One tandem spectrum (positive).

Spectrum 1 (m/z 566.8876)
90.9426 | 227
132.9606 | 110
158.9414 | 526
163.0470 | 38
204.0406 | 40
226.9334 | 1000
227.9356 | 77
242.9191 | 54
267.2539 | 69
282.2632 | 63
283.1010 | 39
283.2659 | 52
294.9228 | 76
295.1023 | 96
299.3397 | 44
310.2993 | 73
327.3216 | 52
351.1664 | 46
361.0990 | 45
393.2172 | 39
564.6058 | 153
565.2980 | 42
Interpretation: Reads as inorganic or metal-containing ion. Confidence 0.80. Observed at 689 s.

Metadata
Mass spectrometer: maXis
Study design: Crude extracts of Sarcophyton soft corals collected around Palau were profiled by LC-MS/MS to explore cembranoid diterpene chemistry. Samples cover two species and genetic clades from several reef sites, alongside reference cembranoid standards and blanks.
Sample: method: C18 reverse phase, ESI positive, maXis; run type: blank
Study: Sarcophyton coral samples from Palau
Keywords: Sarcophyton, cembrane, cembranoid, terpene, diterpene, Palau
